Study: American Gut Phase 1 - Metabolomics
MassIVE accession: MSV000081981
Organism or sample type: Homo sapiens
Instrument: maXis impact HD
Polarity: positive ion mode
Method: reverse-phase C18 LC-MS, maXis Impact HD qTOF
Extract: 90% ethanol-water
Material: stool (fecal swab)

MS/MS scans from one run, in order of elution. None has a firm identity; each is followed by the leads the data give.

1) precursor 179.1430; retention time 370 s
m/z: 79.0541; Int: 81 C6H7+ | m/z: 81.0702; Int: 76 C6H9+ (loss of C6H10O) | m/z: 83.0519; Int: 36 | m/z: 83.0826; Int: 30 | m/z: 85.0655; Int: 41 C5H9O+ (loss of C7H10) | m/z: 91.0542; Int: 76 C7H7+ (loss of C5H12O) | m/z: 93.0698; Int: 41 C7H9+ (loss of C5H10O) | m/z: 95.0840; Int: 167 | m/z: 97.0638; Int: 99 C6H9O+ (loss of C6H10) | m/z: 105.0687; Int: 88 C8H9+ (loss of C4H10O) | m/z: 111.0822; Int: 36 | m/z: 113.1007; Int: 46 | m/z: 119.0860; Int: 77 C9H11+ (loss of C3H8O) | m/z: 135.1189; Int: 40 | m/z: 151.1256; Int: 35 | m/z: 161.1329; Int: 67 C12H17+ (loss of H2O) | m/z: 162.1358; Int: 30 | m/z: 179.1434; Int: 1000 precursor
Interpretation: Ion formula C12H19O+; adduct and structure open. This scan alone may not settle the call. (p = 0.97).
Candidates for C12H18O [M+H]+, with the chance of each: 2-(cyclohexen-1-yl)cyclohexan-1-one, O=C1CCCCC1C1=CCCCC1: 0.11; 8a-ethenyl-1,3,4,4a,5,6,7,8-octahydronaphthalen-2-one, C=CC12CCCCC1CCC(=O)C2: 0.11; 1-(cyclohexen-1-yl)-3-methylpent-3-en-2-one, CC=C(C)C(=O)CC1=CCCCC1: 0.03; none of these: 0.75

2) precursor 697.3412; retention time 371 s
m/z: 89.0581; Int: 44 | m/z: 131.0843; Int: 30 C10H11+ | m/z: 133.0862; Int: 43 C6H13O3+ | m/z: 255.2114; Int: 48 | m/z: 288.2895; Int: 33 | m/z: 397.2357; Int: 38 C23H34NaO4+ | m/z: 457.2581; Int: 57 | m/z: 517.2782; Int: 83 C27H42NaO8+ | m/z: 518.2828; Int: 35 | m/z: 577.2967; Int: 118 C29H46NaO10+ | m/z: 578.3069; Int: 41 | m/z: 635.3450; Int: 30 | m/z: 637.3224; Int: 276 C33H49O12+ (loss of H5NaO2) | m/z: 638.3286; Int: 82 | m/z: 639.3218; Int: 30 | m/z: 695.1141; Int: 55 | m/z: 695.3610; Int: 120 | m/z: 697.3418; Int: 1000 precursor
Interpretation: Ion formula probably C33H54NaO14+. This scan alone may not settle the call. (p = 0.76)

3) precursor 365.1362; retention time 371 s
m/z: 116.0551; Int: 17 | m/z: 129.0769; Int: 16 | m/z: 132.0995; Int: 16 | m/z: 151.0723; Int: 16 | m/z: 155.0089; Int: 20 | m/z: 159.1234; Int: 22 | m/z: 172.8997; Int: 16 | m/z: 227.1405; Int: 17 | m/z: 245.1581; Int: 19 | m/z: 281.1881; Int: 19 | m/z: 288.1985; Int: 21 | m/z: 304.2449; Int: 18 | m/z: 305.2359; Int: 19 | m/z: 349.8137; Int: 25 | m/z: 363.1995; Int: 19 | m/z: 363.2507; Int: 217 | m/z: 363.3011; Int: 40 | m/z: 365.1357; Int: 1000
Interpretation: Ion formula probably C20H22NaO5+. This scan alone may not settle the call.

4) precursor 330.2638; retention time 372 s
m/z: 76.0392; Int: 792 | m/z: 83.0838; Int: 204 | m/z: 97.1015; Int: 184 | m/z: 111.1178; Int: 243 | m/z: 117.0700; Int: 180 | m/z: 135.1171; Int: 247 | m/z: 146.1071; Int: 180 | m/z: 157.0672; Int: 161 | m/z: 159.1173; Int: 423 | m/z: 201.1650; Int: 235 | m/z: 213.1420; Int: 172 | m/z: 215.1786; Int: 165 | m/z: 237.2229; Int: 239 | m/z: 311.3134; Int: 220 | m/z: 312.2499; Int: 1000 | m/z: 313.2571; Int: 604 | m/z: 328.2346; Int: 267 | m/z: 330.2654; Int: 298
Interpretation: Ion formula C18H36NO4+; adduct and structure open.

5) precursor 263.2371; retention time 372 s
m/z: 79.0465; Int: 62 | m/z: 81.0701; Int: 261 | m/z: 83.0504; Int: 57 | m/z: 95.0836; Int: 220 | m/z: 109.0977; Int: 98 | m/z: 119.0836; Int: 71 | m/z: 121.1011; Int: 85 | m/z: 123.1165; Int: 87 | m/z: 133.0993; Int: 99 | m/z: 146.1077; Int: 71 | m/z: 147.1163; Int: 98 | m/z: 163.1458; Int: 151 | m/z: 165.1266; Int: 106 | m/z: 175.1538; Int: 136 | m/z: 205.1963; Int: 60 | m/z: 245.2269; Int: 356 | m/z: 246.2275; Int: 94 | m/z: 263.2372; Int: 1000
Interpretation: Ion formula C18H31O+; adduct and structure open.

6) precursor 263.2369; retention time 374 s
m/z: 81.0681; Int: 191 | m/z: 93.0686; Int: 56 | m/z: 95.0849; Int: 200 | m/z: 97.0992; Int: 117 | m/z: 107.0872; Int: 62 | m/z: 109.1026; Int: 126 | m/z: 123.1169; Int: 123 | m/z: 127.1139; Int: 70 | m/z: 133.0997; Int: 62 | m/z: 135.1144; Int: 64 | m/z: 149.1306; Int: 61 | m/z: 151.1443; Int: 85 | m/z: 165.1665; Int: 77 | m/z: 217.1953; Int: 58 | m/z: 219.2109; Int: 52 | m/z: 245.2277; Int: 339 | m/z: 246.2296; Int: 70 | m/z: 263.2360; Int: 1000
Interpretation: Ion formula C18H31O+; adduct and structure open. This scan alone may not settle the call.

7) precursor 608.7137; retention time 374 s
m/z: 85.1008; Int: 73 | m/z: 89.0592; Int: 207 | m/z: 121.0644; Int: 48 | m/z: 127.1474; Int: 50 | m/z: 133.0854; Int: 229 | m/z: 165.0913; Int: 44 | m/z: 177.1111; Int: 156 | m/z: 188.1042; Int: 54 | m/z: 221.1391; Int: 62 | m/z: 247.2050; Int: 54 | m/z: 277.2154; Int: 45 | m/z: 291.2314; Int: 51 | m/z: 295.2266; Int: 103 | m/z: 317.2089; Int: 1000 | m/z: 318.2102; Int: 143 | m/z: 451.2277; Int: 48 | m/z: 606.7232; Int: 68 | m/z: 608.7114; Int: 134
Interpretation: By mass alone: 133.0854 C6H13O3+, 89.0592 C4H9O2+, 85.1008 C6H13+. Often a marker: 133.0854 (polyethylene glycol unit), 89.0592 (polyethylene glycol unit); isomers are possible.

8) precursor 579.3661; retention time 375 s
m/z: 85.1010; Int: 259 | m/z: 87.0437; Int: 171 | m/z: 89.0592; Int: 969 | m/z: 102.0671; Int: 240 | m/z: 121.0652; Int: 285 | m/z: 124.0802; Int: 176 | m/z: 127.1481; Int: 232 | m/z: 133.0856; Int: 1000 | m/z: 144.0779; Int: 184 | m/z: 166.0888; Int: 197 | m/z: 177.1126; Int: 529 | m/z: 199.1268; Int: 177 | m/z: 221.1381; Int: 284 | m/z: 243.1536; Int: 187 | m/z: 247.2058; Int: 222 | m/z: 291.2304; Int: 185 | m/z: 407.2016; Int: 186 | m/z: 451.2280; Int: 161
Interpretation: By mass alone: 133.0856 C6H13O3+, 127.1481 C9H19+, 89.0592 C4H9O2+, 87.0437 C4H7O2+, 85.1010 C6H13+. Often a marker: 133.0856 (polyethylene glycol unit), 89.0592 (polyethylene glycol unit); isomers are possible.

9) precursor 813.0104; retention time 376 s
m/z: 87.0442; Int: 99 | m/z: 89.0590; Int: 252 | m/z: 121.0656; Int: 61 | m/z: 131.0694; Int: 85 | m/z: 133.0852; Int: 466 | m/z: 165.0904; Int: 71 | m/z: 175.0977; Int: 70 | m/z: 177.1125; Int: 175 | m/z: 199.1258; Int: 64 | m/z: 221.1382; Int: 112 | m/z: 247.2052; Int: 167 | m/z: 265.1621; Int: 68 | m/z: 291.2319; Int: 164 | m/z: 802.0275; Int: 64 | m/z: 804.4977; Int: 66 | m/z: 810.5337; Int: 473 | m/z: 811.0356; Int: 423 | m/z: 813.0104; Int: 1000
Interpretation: By mass alone: 89.0590 C4H9O2+, 87.0442 C4H7O2+. Often a marker: 89.0590 (polyethylene glycol unit); isomers are possible.

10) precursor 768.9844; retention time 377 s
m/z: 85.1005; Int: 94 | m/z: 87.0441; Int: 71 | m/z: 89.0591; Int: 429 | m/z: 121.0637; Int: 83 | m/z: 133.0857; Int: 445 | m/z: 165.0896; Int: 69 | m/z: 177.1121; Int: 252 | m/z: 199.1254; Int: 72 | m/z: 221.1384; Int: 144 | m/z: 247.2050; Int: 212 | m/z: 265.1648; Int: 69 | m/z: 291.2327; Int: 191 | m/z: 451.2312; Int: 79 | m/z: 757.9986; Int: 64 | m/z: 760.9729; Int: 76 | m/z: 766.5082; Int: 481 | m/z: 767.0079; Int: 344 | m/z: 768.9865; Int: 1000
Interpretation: By mass alone: 133.0857 C6H13O3+, 89.0591 C4H9O2+, 87.0441 C4H7O2+, 85.1005 C6H13+. Often a marker: 133.0857 (polyethylene glycol unit), 89.0591 (polyethylene glycol unit); isomers are possible.

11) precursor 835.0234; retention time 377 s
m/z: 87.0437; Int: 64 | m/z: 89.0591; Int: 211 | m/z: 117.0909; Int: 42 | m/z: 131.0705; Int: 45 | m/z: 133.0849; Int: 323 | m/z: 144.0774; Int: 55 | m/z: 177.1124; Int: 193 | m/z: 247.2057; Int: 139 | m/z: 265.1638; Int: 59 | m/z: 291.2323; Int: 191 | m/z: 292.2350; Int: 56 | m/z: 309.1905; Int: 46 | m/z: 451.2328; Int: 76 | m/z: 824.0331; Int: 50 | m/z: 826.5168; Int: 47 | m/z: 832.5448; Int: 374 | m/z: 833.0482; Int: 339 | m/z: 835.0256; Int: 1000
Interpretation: By mass alone: 131.0705 C6H11O3+, 117.0909 C6H13O2+, 89.0591 C4H9O2+, 87.0437 C4H7O2+. Often a marker: 89.0591 (polyethylene glycol unit); isomers are possible.

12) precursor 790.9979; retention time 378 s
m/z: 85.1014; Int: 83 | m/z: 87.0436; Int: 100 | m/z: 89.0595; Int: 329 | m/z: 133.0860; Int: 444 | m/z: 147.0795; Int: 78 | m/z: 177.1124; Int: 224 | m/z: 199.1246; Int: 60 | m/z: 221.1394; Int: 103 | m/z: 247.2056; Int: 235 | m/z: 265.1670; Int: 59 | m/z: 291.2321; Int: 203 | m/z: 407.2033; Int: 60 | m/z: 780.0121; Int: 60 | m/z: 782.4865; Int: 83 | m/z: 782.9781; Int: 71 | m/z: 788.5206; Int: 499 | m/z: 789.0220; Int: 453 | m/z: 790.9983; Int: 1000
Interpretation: By mass alone: 133.0860 C6H13O3+, 89.0595 C4H9O2+, 87.0436 C4H7O2+, 85.1014 C6H13+. Often a marker: 133.0860 (polyethylene glycol unit), 89.0595 (polyethylene glycol unit); isomers are possible.

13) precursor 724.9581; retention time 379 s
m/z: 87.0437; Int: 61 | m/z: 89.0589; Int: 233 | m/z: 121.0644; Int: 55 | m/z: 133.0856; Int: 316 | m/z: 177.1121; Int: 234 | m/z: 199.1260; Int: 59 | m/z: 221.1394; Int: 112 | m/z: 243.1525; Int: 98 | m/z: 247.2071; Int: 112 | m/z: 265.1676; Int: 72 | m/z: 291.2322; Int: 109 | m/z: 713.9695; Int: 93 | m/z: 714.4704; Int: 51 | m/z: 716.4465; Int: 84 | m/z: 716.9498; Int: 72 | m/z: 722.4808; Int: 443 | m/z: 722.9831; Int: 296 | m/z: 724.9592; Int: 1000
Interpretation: By mass alone: 133.0856 C6H13O3+, 121.0644 C8H9O+, 89.0589 C4H9O2+, 87.0437 C4H7O2+. Often a marker: 133.0856 (polyethylene glycol unit), 89.0589 (polyethylene glycol unit); isomers are possible.

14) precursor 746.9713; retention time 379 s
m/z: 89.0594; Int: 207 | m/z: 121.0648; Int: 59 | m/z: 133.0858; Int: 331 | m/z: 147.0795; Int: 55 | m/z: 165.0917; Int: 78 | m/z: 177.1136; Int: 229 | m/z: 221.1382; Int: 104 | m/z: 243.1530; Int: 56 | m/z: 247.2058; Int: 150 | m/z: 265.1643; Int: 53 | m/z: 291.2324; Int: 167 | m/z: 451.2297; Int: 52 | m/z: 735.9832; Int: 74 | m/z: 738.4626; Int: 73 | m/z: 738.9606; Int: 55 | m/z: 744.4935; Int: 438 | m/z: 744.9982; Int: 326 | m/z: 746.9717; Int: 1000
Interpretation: By mass alone: 133.0858 C6H13O3+, 121.0648 C8H9O+, 89.0594 C4H9O2+. Often a marker: 133.0858 (polyethylene glycol unit), 89.0594 (polyethylene glycol unit); isomers are possible.

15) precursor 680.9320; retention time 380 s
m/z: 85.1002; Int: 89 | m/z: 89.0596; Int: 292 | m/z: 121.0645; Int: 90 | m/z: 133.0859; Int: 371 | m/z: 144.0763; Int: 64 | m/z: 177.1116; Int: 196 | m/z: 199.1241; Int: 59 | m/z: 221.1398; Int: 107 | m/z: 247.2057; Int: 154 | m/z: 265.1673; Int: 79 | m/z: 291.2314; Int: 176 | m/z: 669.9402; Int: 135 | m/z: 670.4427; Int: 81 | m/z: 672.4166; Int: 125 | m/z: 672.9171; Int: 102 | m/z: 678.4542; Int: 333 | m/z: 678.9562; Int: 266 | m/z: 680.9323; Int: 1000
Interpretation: By mass alone: 144.0763 C5H10N3O2+, 133.0859 C6H13O3+, 121.0645 C8H9O+, 89.0596 C4H9O2+. Often a marker: 133.0859 (polyethylene glycol unit), 89.0596 (polyethylene glycol unit); isomers are possible.

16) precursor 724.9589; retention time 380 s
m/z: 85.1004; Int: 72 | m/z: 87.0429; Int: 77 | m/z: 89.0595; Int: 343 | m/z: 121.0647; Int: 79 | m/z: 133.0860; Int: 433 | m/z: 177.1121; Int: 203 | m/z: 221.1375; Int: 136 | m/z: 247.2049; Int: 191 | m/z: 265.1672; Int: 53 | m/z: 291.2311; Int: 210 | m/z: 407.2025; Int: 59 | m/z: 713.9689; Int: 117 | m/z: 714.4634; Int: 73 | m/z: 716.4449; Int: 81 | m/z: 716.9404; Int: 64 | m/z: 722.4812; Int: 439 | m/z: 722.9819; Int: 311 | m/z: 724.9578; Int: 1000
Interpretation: By mass alone: 133.0860 C6H13O3+, 121.0647 C8H9O+, 89.0595 C4H9O2+, 85.1004 C6H13+. Often a marker: 133.0860 (polyethylene glycol unit), 89.0595 (polyethylene glycol unit); isomers are possible.

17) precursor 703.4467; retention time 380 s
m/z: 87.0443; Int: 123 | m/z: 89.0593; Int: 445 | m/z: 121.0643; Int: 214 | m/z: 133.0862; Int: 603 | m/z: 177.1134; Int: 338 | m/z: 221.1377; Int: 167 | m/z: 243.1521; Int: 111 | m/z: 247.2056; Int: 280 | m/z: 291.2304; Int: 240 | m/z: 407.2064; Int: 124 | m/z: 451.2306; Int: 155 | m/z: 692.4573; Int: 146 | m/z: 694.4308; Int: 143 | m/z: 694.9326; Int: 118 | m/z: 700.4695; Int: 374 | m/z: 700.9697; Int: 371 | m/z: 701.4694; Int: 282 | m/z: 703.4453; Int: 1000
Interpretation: By mass alone: 133.0862 C6H13O3+, 121.0643 C8H9O+, 89.0593 C4H9O2+, 87.0443 C4H7O2+. Often a marker: 133.0862 (polyethylene glycol unit), 89.0593 (polyethylene glycol unit); isomers are possible.

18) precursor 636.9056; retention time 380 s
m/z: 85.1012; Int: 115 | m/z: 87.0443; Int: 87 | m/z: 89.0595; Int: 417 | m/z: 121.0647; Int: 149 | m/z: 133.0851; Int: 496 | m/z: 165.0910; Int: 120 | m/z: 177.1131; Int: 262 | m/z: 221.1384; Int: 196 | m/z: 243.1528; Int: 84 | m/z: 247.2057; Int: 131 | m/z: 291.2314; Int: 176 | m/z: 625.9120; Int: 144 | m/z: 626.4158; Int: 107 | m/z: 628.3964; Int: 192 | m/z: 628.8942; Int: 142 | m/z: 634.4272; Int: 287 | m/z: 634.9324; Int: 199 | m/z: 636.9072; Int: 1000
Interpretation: By mass alone: 165.0910 C10H13O2+, 121.0647 C8H9O+, 89.0595 C4H9O2+, 87.0443 C4H7O2+, 85.1012 C6H13+. Often a marker: 89.0595 (polyethylene glycol unit); isomers are possible.

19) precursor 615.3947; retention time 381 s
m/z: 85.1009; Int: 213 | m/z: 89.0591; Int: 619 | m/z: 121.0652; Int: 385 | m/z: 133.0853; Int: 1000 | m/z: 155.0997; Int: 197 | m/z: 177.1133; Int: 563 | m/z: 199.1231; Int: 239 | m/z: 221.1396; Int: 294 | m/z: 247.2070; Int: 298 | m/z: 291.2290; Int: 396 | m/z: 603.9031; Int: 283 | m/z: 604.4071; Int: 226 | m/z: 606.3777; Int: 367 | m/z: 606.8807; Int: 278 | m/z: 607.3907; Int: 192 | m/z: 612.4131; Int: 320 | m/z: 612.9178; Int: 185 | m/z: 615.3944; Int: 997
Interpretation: Ion formula probably C29H59O13+. This scan alone may not settle the call.

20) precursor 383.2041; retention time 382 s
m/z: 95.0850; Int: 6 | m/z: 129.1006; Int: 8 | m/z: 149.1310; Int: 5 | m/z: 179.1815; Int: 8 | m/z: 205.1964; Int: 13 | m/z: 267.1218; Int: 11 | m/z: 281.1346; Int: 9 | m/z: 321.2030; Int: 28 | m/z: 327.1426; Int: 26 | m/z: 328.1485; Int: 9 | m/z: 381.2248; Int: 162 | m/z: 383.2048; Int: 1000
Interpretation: Ion formula probably C18H32NaO7+. This scan alone may not settle the call.

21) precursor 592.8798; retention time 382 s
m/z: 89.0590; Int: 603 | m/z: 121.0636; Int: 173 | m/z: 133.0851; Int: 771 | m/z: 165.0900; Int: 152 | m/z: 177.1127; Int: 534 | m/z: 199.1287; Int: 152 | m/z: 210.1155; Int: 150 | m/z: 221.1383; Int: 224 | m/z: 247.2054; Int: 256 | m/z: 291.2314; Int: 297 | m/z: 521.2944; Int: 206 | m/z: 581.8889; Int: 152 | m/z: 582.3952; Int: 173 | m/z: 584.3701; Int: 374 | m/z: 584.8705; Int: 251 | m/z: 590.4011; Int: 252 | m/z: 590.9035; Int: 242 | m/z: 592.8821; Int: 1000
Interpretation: By mass alone: 89.0590 C4H9O2+. Often a marker: 89.0590 (polyethylene glycol unit); isomers are possible.

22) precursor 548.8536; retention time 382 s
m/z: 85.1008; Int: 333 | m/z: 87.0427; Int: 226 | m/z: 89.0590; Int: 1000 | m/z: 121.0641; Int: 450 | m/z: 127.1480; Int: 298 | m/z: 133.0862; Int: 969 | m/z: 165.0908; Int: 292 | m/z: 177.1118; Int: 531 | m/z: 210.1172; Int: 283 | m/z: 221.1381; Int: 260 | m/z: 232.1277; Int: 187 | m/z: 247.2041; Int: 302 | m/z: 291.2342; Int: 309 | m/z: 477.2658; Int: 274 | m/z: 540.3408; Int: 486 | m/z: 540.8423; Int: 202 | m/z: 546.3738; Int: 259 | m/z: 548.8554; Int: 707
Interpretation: By mass alone: 133.0862 C6H13O3+, 127.1480 C9H19+, 89.0590 C4H9O2+, 85.1008 C6H13+. Often a marker: 133.0862 (polyethylene glycol unit), 89.0590 (polyethylene glycol unit); isomers are possible.

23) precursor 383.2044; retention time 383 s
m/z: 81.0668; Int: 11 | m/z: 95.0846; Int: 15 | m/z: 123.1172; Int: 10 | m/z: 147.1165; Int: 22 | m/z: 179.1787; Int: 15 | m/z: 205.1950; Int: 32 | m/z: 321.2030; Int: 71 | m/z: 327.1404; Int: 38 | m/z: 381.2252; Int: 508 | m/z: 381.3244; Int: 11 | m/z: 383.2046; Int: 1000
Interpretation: Ion formula C18H32NaO7+; adduct and structure open.

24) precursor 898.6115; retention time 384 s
m/z: 85.1020; Int: 57 | m/z: 87.0441; Int: 73 C4H7O2+ | m/z: 89.0582; Int: 138 | m/z: 121.0669; Int: 47 | m/z: 133.0859; Int: 371 C6H13O3+ | m/z: 147.0806; Int: 55 C10H11O+ | m/z: 149.0973; Int: 49 | m/z: 165.0898; Int: 50 C10H13O2+ | m/z: 175.0936; Int: 48 | m/z: 177.1126; Int: 177 C8H17O4+ | m/z: 221.1354; Int: 47 | m/z: 247.2053; Int: 182 C17H27O+ | m/z: 282.2785; Int: 68 C18H36NO+ | m/z: 291.2335; Int: 156 | m/z: 817.4602; Int: 61 | m/z: 895.4579; Int: 64 | m/z: 896.4839; Int: 45 | m/z: 898.6100; Int: 1000 precursor
Interpretation: C45H88NO16+; most likely C45H84O16 as [M+NH4]+. No structure assigned. This scan alone may not settle the call. (p = 0.70).
Candidates for C45H84O16 [M+NH4]+, with the chance of each: CCCCCCCCCc1ccc(OCCOCCOCCOCCOCCOCCOCCOCCOCCOCCOCCOCCOCCOCCOCCO)cc1: 0.27; none of these: 0.73

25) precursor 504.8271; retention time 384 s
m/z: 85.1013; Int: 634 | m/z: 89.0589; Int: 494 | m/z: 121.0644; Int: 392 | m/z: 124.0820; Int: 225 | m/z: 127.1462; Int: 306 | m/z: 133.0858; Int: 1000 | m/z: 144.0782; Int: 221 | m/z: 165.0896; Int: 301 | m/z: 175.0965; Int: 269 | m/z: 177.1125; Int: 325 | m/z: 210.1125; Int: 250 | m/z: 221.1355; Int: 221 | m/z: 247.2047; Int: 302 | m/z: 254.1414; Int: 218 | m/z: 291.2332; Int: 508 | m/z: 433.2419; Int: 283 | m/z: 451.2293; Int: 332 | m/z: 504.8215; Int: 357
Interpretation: By mass alone: 133.0858 C6H13O3+, 121.0644 C8H9O+, 89.0589 C4H9O2+, 85.1013 C6H13+. Often a marker: 133.0858 (polyethylene glycol unit), 89.0589 (polyethylene glycol unit); isomers are possible.
